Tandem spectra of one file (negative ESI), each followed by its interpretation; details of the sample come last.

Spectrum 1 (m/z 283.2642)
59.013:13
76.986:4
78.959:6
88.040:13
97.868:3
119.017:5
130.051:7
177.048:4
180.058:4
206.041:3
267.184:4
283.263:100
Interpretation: Ion formula C18H35O2-; adduct and structure open. It comes off at 8.1 min. Collision energy 35.

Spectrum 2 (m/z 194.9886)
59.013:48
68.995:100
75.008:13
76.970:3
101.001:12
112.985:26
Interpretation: No formula scored well. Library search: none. It comes off at 8.1 min. Collision energy 35.

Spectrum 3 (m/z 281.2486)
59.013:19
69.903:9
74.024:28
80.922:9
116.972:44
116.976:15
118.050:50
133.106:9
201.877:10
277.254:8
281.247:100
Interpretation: Ion formula C18H33O2-; adduct and structure open. Some main peaks are unassigned, so the spectrum may be mixed. It comes off at 8.1 min. Collision energy 35.

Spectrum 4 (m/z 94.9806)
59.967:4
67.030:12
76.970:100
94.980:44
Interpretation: Reads as inorganic or metal-containing ion. This scan alone may not settle the call. (p = 0.78). It comes off at 8.1 min. Collision energy 35.

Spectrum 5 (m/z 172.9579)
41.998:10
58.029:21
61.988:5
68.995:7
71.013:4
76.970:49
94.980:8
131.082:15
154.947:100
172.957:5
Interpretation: Reads as inorganic or metal-containing ion. (p = 0.80). It comes off at 8.1 min. Collision energy 35.

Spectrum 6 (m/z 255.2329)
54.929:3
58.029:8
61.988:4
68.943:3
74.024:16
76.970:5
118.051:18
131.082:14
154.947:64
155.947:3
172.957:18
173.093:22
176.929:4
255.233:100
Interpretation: Tentative composition C16H31O2-. Some main peaks are unassigned, so the spectrum may be mixed. It comes off at 8.1 min. Collision energy 35.

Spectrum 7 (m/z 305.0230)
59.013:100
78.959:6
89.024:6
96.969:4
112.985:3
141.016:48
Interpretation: Reads as salt cluster ion (C8H12O8Na3-). (p = 0.96). It comes off at 8.2 min. Collision energy 35.

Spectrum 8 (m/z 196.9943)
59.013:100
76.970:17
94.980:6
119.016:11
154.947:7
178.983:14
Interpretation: Losses from the precursor: H2O to 178.983. Tentative formulas, best first: C5H9O4S2- 0.72. The first would be C5H10O4S2 as [M-H]-. Under C5H9O4S2-: fragment formulas: 178.983 C5H7O3S2-, 154.947 C2H3O4S2-, 119.016 C4H7O2S-, 94.980 CH3O3S-, 76.970 CHO2S-, 59.013 C2H3O2-. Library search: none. It comes off at 8.2 min. Collision energy 35.

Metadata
Source: Homo sapiens
MS platform: Thermo Orbitrap Fusion Lumos Tribrid
Study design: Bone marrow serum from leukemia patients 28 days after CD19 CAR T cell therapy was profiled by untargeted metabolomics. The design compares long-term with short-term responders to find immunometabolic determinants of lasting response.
Material: bone marrow serum
Time: day 28 after CAR T infusion
Clinical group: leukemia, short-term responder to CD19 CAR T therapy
Treatment: CD19 CAR T cell therapy
Method: HILIC negative
Dataset: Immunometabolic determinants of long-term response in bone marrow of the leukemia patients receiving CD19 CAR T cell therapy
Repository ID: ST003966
